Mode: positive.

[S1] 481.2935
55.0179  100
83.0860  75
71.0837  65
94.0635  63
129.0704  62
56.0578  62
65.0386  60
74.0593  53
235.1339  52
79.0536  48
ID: Small ions: 129.0704 C10H9+, 83.0860 C6H11+, 79.0536 C6H7+, 74.0593 C3H8NO+, 65.0386 C5H5+, 55.0179 C3H3O+. RT 386 s.

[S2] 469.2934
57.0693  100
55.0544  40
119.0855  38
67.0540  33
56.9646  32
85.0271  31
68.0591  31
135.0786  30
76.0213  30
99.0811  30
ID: Likely formula C27H42O5 ([M+Na]+, ion C27H42NaO5+). A better scan would help confirm this. RT 381 s.
Assigned peaks: 55.0544 C4H7+; 57.0693 C4H9+; 67.0540 C5H7+; 99.0811 C6H11O+; 119.0855 C9H11+; 135.0786 C7H12NaO+

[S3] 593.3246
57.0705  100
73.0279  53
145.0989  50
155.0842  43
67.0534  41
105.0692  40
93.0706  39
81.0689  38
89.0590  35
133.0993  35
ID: Small ions: 155.0842 C12H11+, 105.0692 C8H9+, 89.0590 C4H9O2+, 81.0689 C6H9+, 73.0279 C3H5O2+, 67.0534 C5H7+, 57.0705 C4H9+. Possible markers: 89.0590 (polyethylene glycol unit). RT 377 s.

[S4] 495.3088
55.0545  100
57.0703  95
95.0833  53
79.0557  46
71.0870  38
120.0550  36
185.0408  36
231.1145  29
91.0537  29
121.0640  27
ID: Small ions: 120.0550 C6H6N3+, 91.0537 C7H7+, 57.0703 C4H9+, 55.0545 C4H7+. Possible markers: 91.0537 (benzyl or tropylium). RT 392 s.

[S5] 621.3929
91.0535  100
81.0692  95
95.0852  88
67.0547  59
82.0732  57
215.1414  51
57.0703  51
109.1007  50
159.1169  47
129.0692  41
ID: Tentative composition C40H54NaO4+. This ion alone may not settle the call. RT 394 s.
Assigned peaks: 57.0703 C4H9+; 67.0547 C5H7+; 81.0692 C6H9+; 91.0535 C7H7+; 95.0852 C7H11+; 109.1007 C8H13+; 129.0692 C10H9+; 159.1169 C12H15+; 215.1414 C15H19O+

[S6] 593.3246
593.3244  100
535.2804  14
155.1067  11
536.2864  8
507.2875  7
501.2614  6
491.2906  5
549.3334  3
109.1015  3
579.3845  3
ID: Precursor loses CO2 to 549.3334. Small ions: 155.1067 C9H15O2+, 109.1015 C8H13+. RT 360 s.

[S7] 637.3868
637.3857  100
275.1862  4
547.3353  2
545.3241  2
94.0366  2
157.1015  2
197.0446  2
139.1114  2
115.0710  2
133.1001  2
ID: Small ions: 157.1015 C12H13+, 139.1114 C9H15O+, 133.1001 C10H13+. RT 362 s.

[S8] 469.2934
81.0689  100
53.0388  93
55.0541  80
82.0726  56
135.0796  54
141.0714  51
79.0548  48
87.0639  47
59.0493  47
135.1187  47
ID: Likely formula C27H42O5 ([M+Na]+, ion C27H42NaO5+). A better scan would help confirm this. RT 379 s.
Assigned peaks: 53.0388 C4H5+; 55.0541 C4H7+; 59.0493 C3H7O+; 79.0548 C6H7+; 81.0689 C6H9+; 135.0796 C9H11O+

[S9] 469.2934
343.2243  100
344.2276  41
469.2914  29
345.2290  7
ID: Tentative composition C27H42NaO5+. RT 378 s.
Chance of each structure for C27H42O5 [M+Na]+: 0.08 CC(C)CCCC(C)C1CCC2C(=CC(=O)OC3(C)CCC(O)CC3=O)C(=O)CCC21C; 0.04 trihydroxy-24-oxocalciol, C=C1C(=CC=C2CCCC3(C)C2CCC3C(C)CC(O)C(=O)C(C)(C)O)CC(O)CC1O; 0.88 none of these

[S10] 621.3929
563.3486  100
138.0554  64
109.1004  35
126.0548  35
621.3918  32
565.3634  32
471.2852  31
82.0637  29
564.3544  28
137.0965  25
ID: Small ions: 138.0554 C7H8NO2+, 137.0965 C9H13O+, 126.0548 C6H8NO2+, 109.1004 C8H13+. RT 401 s.

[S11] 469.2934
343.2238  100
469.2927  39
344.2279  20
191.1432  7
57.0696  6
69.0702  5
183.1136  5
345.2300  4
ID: Tentative composition C27H42NaO5+. RT 381 s.
Chance of each structure for C27H42O5 [M+Na]+: 0.08 CC(C)CCCC(C)C1CCC2C(=CC(=O)OC3(C)CCC(O)CC3=O)C(=O)CCC21C; 0.04 trihydroxy-24-oxocalciol, C=C1C(=CC=C2CCCC3(C)C2CCC3C(C)CC(O)C(=O)C(C)(C)O)CC(O)CC1O; 0.88 none of these
Assigned peaks: 57.0696 C4H9+; 69.0702 C5H9+; 191.1432 C13H19O+; 343.2238 C20H32NaO3+; 469.2927 C27H42NaO5+ (precursor)

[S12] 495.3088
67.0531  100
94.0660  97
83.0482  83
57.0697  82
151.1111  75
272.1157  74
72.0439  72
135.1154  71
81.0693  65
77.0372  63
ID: Small ions: 81.0693 C6H9+, 72.0439 C3H6NO+, 57.0697 C4H9+. RT 393 s.

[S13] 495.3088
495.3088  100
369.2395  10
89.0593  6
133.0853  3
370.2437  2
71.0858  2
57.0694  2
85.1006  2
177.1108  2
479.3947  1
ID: Tentative composition C29H44NaO5+. RT 389 s.
Assigned peaks: 57.0694 C4H9+; 71.0858 C5H11+; 85.1006 C6H13+; 495.3088 C29H44NaO5+ (precursor)

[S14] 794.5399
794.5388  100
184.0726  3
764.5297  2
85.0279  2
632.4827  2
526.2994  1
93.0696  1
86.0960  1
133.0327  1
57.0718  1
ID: Precursor loses CH2O to 764.5297, C6H10O5 to 632.4827. Small ions: 93.0696 C7H9+, 86.0960 C5H12N+, 85.0279 C4H5O2+. RT 360 s.

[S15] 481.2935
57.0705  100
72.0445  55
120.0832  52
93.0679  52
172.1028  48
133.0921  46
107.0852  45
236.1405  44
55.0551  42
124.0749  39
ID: Tentative composition C28H42NaO5+. A better scan would help confirm this. Some main peaks are unassigned, so the spectrum may be mixed. RT 382 s.

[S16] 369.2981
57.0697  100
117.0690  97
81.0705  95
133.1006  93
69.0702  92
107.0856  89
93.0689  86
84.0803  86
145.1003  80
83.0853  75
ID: Small ions: 145.1003 C11H13+, 133.1006 C10H13+, 117.0690 C9H9+, 107.0856 C8H11+, 93.0689 C7H9+, 84.0803 C5H10N+, 83.0853 C6H11+, 81.0705 C6H9+, 69.0702 C5H9+, 57.0697 C4H9+. Possible markers: 84.0803 (lysine or pipecolate immonium). RT 364 s.

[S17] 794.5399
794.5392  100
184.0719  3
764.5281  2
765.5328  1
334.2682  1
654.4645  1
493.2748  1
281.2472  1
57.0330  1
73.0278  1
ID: Precursor loses CH2O to 764.5281. Small ions: 73.0278 C3H5O2+, 57.0330 C3H5O+. RT 365 s.

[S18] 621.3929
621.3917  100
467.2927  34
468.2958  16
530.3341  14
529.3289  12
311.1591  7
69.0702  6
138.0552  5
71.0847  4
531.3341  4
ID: Small ions: 138.0552 C7H8NO2+, 71.0847 C5H11+, 69.0702 C5H9+. RT 383 s.

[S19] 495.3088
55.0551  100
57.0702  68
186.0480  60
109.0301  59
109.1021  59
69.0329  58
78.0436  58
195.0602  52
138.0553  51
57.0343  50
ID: Small ions: 138.0553 C7H8NO2+, 57.0702 C4H9+. RT 394 s.

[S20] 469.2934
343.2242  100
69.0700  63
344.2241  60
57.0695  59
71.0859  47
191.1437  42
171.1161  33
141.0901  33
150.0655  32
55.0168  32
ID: Likely formula C27H42O5 ([M+Na]+, ion C27H42NaO5+). A better scan would help confirm this. RT 383 s.
Assigned peaks: 55.0168 C3H3O+; 57.0695 C4H9+; 69.0700 C5H9+; 71.0859 C5H11+; 141.0901 C8H13O2+; 171.1161 C13H15+

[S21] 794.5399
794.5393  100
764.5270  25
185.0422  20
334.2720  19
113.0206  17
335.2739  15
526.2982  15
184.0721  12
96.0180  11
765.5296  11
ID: Precursor loses CH2O to 764.5270. RT 366 s.

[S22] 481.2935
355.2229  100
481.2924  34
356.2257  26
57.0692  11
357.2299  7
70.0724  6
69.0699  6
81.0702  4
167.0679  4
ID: Likely formula C28H42O5 ([M+Na]+, ion C28H42NaO5+). RT 386 s.
Chance of each structure for C28H42O5 [M+Na]+: 0.30 Chaxine B, CC(C)C(C)C=CC(C)C1CCC2C(=CC(=O)OC3(C)CCC(O)CC3=O)C(=O)CCC21C; 0.04 CC(C)C(C)C=CC(C)C1CCC2C(=CC(=O)OC3CCC(C)(O)C(=O)C3)C(=O)CCC21C; 0.66 none of these
Assigned peaks: 57.0692 C4H9+; 69.0699 C5H9+; 81.0702 C6H9+; 167.0679 C7H12NaO3+; 355.2229 C21H32NaO3+; 481.2924 C28H42NaO5+ (precursor)

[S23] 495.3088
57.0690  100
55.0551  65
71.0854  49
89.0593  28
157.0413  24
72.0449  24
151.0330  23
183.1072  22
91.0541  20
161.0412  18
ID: Small ions: 91.0541 C7H7+, 89.0593 C4H9O2+, 72.0449 C3H6NO+, 71.0854 C5H11+, 57.0690 C4H9+. Possible markers: 91.0541 (benzyl or tropylium), 89.0593 (polyethylene glycol unit). RT 390 s.

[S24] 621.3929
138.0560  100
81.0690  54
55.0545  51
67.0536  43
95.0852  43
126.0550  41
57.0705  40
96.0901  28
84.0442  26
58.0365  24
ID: Tentative composition C33H59NaO7P+. This ion alone may not settle the call. RT 386 s.
Assigned peaks: 55.0545 C4H7+; 57.0705 C4H9+; 67.0536 C5H7+; 81.0690 C6H9+; 95.0852 C7H11+

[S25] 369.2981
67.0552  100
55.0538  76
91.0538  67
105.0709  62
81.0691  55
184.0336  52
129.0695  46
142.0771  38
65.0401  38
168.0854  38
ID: Small ions: 129.0695 C10H9+, 91.0538 C7H7+, 81.0691 C6H9+, 55.0538 C4H7+. Possible markers: 91.0538 (benzyl or tropylium). RT 363 s.

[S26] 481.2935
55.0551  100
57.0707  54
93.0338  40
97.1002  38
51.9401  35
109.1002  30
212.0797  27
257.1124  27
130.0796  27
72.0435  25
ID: Likely formula C28H42O5 ([M+Na]+, ion C28H42NaO5+). Likely class: Prenol lipids. A better scan would help confirm this. RT 383 s.
Chance of each structure for C28H42O5 [M+Na]+: 0.29 Chaxine B, CC(C)C(C)C=CC(C)C1CCC2C(=CC(=O)OC3(C)CCC(O)CC3=O)C(=O)CCC21C; 0.04 CC(C)C(C)C=CC(C)C1CCC2C(=CC(=O)OC3CCC(C)(O)C(=O)C3)C(=O)CCC21C; 0.67 none of these
Assigned peaks: 55.0551 C4H7+; 57.0707 C4H9+; 93.0338 C6H5O+; 97.1002 C7H13+; 109.1002 C8H13+; 212.0797 C12H13NaO2+•

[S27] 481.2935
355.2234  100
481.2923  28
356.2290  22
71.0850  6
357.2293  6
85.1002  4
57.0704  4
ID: Likely formula C28H42O5 ([M+Na]+, ion C28H42NaO5+). RT 379 s.
Chance of each structure for C28H42O5 [M+Na]+: 0.31 Chaxine B, CC(C)C(C)C=CC(C)C1CCC2C(=CC(=O)OC3(C)CCC(O)CC3=O)C(=O)CCC21C; 0.04 CC(C)C(C)C=CC(C)C1CCC2C(=CC(=O)OC3CCC(C)(O)C(=O)C3)C(=O)CCC21C; 0.65 none of these
Assigned peaks: 57.0704 C4H9+; 71.0850 C5H11+; 85.1002 C6H13+; 355.2234 C21H32NaO3+; 481.2923 C28H42NaO5+ (precursor)

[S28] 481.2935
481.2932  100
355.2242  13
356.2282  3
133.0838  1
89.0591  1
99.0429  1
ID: Likely formula C28H42O5 ([M+Na]+, ion C28H42NaO5+). Likely class: Prenol lipids. RT 387 s.
Chance of each structure for C28H42O5 [M+Na]+: 0.30 Chaxine B, CC(C)C(C)C=CC(C)C1CCC2C(=CC(=O)OC3(C)CCC(O)CC3=O)C(=O)CCC21C; 0.05 CC(C)C(C)C=CC(C)C1CCC2C(=CC(=O)OC3CCC(C)(O)C(=O)C3)C(=O)CCC21C; 0.65 none of these
Assigned peaks: 99.0429 C5H7O2+; 481.2932 C28H42NaO5+ (precursor)

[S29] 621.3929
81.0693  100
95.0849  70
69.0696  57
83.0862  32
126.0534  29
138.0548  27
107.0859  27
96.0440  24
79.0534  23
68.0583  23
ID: Small ions: 138.0548 C7H8NO2+, 107.0859 C8H11+, 95.0849 C7H11+, 83.0862 C6H11+, 81.0693 C6H9+, 79.0534 C6H7+, 69.0696 C5H9+. RT 383 s.

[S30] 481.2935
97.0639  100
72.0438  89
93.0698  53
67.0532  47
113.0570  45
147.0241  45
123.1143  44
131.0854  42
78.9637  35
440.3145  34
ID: Likely formula C28H42O5 ([M+Na]+, ion C28H42NaO5+). A better scan would help confirm this. RT 379 s.
Chance of each structure for C28H42O5 [M+Na]+: 0.30 Chaxine B, CC(C)C(C)C=CC(C)C1CCC2C(=CC(=O)OC3(C)CCC(O)CC3=O)C(=O)CCC21C; 0.03 CC(C)C(C)C=CC(C)C1CCC2C(=CC(=O)OC3CCC(C)(O)C(=O)C3)C(=O)CCC21C; 0.67 none of these
Assigned peaks: 67.0532 C5H7+; 93.0698 C7H9+; 97.0639 C6H9O+; 113.0570 C4H10NaO2+; 131.0854 C10H11+

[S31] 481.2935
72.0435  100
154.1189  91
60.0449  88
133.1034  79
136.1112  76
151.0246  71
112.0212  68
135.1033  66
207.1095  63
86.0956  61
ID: Small ions: 136.1112 C9H14N+, 86.0956 C5H12N+, 72.0435 C3H6NO+, 60.0449 C2H6NO+. Possible markers: 86.0956 (leucine or isoleucine immonium). RT 387 s.

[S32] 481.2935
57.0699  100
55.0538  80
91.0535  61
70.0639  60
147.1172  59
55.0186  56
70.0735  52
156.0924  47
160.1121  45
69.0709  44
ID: Small ions: 160.1121 C11H14N+, 147.1172 C11H15+, 91.0535 C7H7+, 57.0699 C4H9+, 55.0538 C4H7+, 55.0186 C3H3O+. Possible markers: 91.0535 (benzyl or tropylium). RT 381 s.

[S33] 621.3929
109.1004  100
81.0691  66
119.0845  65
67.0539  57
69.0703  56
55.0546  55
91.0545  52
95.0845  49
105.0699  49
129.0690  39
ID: Small ions: 129.0690 C10H9+, 119.0845 C9H11+, 109.1004 C8H13+, 105.0699 C8H9+, 95.0845 C7H11+, 91.0545 C7H7+, 81.0691 C6H9+, 69.0703 C5H9+, 67.0539 C5H7+, 55.0546 C4H7+. Possible markers: 91.0545 (benzyl or tropylium). RT 395 s.

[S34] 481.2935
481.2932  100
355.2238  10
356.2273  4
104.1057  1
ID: Likely formula C28H42O5 ([M+Na]+, ion C28H42NaO5+). Likely class: Prenol lipids. A better scan would help confirm this. RT 385 s.
Chance of each structure for C28H42O5 [M+Na]+: 0.29 Chaxine B, CC(C)C(C)C=CC(C)C1CCC2C(=CC(=O)OC3(C)CCC(O)CC3=O)C(=O)CCC21C; 0.04 CC(C)C(C)C=CC(C)C1CCC2C(=CC(=O)OC3CCC(C)(O)C(=O)C3)C(=O)CCC21C; 0.67 none of these

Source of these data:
Sample origin: Tunicata
Acquired on: 6545 Q-TOF LC/MS
Preparation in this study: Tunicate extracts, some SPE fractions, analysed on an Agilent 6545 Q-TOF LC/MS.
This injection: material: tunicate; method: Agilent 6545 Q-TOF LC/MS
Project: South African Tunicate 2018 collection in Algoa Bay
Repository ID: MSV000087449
